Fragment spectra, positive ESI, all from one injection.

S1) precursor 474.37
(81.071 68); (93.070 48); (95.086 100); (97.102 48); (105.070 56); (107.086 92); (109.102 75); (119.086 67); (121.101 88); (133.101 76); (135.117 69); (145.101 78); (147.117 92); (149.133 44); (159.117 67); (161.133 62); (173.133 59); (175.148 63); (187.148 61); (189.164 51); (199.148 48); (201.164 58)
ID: Low-mass fragments fit 119.086 C9H11+, 109.102 C8H13+, 107.086 C8H11+, 105.070 C8H9+, 97.102 C7H13+, 95.086 C7H11+, 93.070 C7H9+, 81.071 C6H9+. Retention time: 4.2 min.

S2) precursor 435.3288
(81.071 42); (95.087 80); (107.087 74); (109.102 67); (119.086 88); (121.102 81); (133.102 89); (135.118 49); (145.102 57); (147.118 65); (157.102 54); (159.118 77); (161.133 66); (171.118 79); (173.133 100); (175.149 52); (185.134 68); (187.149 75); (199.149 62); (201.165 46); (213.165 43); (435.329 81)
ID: Low-mass fragments fit 171.118 C13H15+, 157.102 C12H13+, 119.086 C9H11+, 109.102 C8H13+, 107.087 C8H11+, 95.087 C7H11+, 81.071 C6H9+. Retention time: 4.3 min.

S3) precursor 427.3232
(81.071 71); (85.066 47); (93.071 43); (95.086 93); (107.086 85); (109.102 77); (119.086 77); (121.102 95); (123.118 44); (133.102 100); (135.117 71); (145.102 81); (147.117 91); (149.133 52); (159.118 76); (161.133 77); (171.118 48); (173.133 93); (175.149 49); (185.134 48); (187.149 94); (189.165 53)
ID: Low-mass fragments fit 171.118 C13H15+, 119.086 C9H11+, 109.102 C8H13+, 107.086 C8H11+, 95.086 C7H11+, 93.071 C7H9+, 85.066 C5H9O+, 81.071 C6H9+. Retention time: 4.3 min.

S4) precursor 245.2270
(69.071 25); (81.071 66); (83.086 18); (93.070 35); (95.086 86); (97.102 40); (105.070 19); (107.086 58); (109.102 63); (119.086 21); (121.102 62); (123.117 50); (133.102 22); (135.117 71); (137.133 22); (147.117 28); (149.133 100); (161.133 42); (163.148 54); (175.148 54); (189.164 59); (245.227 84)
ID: Low-mass fragments fit 137.133 C10H17+, 119.086 C9H11+, 109.102 C8H13+, 107.086 C8H11+, 105.070 C8H9+, 97.102 C7H13+, 95.086 C7H11+, 93.070 C7H9+, 83.086 C6H11+, 81.071 C6H9+, 69.071 C5H9+. Retention time: 4.4 min.

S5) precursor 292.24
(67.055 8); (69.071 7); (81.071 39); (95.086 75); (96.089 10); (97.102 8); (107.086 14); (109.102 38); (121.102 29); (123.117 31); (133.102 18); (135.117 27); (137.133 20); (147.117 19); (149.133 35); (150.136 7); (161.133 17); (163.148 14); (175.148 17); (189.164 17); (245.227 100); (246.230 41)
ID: Low-mass fragments fit 137.133 C10H17+, 109.102 C8H13+, 107.086 C8H11+, 97.102 C7H13+, 95.086 C7H11+, 81.071 C6H9+, 69.071 C5H9+, 67.055 C5H7+. Retention time: 4.4 min.

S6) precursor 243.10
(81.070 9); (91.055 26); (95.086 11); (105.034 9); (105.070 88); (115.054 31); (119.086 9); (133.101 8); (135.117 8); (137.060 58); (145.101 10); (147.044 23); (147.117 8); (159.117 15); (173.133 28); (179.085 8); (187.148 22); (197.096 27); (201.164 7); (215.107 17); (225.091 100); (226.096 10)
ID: Low-mass fragments fit 119.086 C9H11+, 115.054 C9H7+, 105.070 C8H9+, 95.086 C7H11+, 91.055 C7H7+, 81.070 C6H9+. Commonly read as 91.055 (benzyl or tropylium), though other structures fit. Retention time: 4.4 min.

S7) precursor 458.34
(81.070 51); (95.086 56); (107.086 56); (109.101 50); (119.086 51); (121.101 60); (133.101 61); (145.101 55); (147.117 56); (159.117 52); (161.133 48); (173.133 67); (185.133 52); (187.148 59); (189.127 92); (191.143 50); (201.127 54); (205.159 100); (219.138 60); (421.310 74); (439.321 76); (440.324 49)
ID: Low-mass fragments fit 119.086 C9H11+, 109.101 C8H13+, 107.086 C8H11+, 95.086 C7H11+, 81.070 C6H9+. Retention time: 4.4 min.

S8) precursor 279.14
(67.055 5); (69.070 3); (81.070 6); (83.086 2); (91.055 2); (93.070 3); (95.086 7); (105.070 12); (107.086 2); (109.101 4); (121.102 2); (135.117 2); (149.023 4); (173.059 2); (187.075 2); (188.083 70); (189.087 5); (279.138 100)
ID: Low-mass fragments fit 109.101 C8H13+, 105.070 C8H9+, 95.086 C7H11+, 81.070 C6H9+, 67.055 C5H7+. Retention time: 4.4 min.

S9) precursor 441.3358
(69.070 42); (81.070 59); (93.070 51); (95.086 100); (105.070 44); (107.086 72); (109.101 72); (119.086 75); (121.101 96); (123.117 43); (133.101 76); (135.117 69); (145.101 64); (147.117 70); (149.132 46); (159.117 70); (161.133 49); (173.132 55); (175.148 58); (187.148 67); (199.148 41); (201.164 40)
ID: Low-mass fragments fit 119.086 C9H11+, 109.101 C8H13+, 107.086 C8H11+, 105.070 C8H9+, 95.086 C7H11+, 93.070 C7H9+, 81.070 C6H9+, 69.070 C5H9+. Retention time: 4.5 min.

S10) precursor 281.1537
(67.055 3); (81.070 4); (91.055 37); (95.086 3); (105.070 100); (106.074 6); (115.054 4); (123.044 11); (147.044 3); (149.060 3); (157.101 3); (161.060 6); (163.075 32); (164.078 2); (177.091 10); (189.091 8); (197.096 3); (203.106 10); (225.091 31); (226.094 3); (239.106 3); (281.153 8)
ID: Low-mass fragments fit 105.070 C8H9+, 91.055 C7H7+. Commonly read as 91.055 (benzyl or tropylium), though other structures fit. Retention time: 4.5 min.

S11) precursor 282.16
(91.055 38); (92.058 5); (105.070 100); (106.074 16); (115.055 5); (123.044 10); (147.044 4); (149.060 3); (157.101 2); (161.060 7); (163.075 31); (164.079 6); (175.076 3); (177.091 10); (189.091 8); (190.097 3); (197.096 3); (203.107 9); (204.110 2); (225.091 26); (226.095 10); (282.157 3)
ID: Low-mass fragments fit 105.070 C8H9+, 91.055 C7H7+. Commonly read as 91.055 (benzyl or tropylium), though other structures fit. Retention time: 4.5 min.

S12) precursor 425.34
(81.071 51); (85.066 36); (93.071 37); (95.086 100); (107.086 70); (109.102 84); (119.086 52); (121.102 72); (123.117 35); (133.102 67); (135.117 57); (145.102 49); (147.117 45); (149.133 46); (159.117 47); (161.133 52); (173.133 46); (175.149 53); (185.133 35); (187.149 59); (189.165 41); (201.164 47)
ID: Low-mass fragments fit 119.086 C9H11+, 109.102 C8H13+, 107.086 C8H11+, 95.086 C7H11+, 93.071 C7H9+, 85.066 C5H9O+, 81.071 C6H9+. Retention time: 4.6 min.

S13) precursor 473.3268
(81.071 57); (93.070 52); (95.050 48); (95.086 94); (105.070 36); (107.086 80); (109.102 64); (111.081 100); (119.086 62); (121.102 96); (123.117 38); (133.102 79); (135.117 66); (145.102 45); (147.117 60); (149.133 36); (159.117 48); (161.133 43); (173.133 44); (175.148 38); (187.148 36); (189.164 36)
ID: Low-mass fragments fit 119.086 C9H11+, 111.081 C7H11O+, 109.102 C8H13+, 107.086 C8H11+, 105.070 C8H9+, 95.086 C7H11+, 95.050 C6H7O+, 93.070 C7H9+, 81.071 C6H9+. Retention time: 4.6 min.

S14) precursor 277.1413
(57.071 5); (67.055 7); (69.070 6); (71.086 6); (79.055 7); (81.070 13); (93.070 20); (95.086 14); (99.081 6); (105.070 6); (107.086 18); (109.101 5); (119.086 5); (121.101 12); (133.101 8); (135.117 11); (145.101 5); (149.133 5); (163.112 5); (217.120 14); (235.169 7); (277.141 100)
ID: Low-mass fragments fit 119.086 C9H11+, 109.101 C8H13+, 107.086 C8H11+, 105.070 C8H9+, 99.081 C6H11O+, 95.086 C7H11+, 93.070 C7H9+, 81.070 C6H9+, 79.055 C6H7+, 71.086 C5H11+, 69.070 C5H9+, 67.055 C5H7+, 57.071 C4H9+. Retention time: 4.6 min.

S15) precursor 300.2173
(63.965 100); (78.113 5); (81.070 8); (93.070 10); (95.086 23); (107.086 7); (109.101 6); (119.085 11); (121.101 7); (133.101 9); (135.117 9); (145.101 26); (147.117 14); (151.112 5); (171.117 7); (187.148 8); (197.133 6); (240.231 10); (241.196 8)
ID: Low-mass fragments fit 109.101 C8H13+, 107.086 C8H11+, 95.086 C7H11+, 93.070 C7H9+, 81.070 C6H9+. Retention time: 4.6 min.

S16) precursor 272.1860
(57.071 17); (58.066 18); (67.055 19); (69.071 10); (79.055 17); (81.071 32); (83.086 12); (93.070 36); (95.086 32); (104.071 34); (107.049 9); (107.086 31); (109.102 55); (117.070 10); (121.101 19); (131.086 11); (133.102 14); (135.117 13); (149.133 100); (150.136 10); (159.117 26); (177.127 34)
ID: Low-mass fragments fit 109.102 C8H13+, 107.086 C8H11+, 104.071 C4H10NO2+, 95.086 C7H11+, 93.070 C7H9+, 83.086 C6H11+, 81.071 C6H9+, 79.055 C6H7+, 69.071 C5H9+, 67.055 C5H7+, 58.066 C3H8N+, 57.071 C4H9+. Retention time: 4.6 min.

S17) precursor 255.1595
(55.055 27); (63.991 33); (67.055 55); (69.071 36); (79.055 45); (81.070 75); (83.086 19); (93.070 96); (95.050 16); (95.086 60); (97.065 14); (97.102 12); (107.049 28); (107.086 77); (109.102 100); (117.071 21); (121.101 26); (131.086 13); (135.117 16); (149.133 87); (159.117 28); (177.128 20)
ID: Low-mass fragments fit 109.102 C8H13+, 107.086 C8H11+, 107.049 C7H7O+, 97.102 C7H13+, 97.065 C6H9O+, 95.086 C7H11+, 95.050 C6H7O+, 93.070 C7H9+, 83.086 C6H11+, 81.070 C6H9+, 79.055 C6H7+, 69.071 C5H9+, 67.055 C5H7+, 55.055 C4H7+. Retention time: 4.6 min.

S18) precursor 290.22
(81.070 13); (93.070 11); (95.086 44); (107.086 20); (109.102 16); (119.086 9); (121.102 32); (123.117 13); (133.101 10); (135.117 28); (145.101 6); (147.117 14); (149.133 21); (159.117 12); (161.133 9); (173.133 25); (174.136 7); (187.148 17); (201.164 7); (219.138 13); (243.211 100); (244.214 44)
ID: Best ion formula, uncertain: C19H29O2+. What was isolated is the M+1 isotope of that ion. Retention time: 4.7 min.

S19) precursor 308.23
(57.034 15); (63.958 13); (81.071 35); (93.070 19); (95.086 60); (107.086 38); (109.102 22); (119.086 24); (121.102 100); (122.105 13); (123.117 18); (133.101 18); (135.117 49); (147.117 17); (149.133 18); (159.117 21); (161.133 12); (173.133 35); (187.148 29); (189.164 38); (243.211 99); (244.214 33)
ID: Likely formula C19H30O3 ([M+H]+, ion C19H31O3+). What was isolated is the M+1 isotope of that ion. Retention time: 4.7 min.

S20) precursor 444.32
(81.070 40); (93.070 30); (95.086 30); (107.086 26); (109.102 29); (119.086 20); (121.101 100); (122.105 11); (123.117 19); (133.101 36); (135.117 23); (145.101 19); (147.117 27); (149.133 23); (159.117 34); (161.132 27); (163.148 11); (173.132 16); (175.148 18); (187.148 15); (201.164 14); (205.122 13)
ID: Best ion formula, uncertain: C28H43O4+. What was isolated is the M+1 isotope of that ion. Retention time: 4.7 min.

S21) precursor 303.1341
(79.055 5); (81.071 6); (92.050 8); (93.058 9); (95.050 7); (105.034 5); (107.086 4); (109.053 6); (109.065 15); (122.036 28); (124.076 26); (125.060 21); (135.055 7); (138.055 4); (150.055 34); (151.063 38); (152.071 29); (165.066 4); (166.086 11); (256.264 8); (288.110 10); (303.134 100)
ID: The ion at 152.071 would be the monomer if this is a proton-bound dimer. Low-mass fragments fit 125.060 C7H9O2+, 124.076 C7H10NO+, 109.065 C7H9O+, 107.086 C8H11+, 95.050 C6H7O+, 92.050 C6H6N+, 81.071 C6H9+, 79.055 C6H7+. Retention time: 4.7 min.

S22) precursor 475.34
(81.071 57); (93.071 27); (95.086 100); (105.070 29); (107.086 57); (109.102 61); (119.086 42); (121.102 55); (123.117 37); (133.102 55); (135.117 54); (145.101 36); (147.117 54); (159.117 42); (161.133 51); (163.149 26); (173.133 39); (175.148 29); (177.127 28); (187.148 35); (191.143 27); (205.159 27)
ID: Low-mass fragments fit 119.086 C9H11+, 109.102 C8H13+, 107.086 C8H11+, 105.070 C8H9+, 95.086 C7H11+, 93.071 C7H9+, 81.071 C6H9+. Retention time: 4.8 min.

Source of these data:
Sample origin: Euphorbiaceae
Instrument: Q-Exactive Plus
Preparation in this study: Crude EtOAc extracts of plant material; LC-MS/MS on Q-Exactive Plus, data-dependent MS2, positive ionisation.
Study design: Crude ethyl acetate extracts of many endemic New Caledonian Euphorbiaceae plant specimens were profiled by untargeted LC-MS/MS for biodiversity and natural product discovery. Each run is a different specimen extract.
Method: Q-Exactive Plus, ddMS2, positive mode
Material: plant crude extract
Setting: New Caledonia
Extract: ethyl acetate
Study: New Caledonian Euphorbiaceae part2
Repository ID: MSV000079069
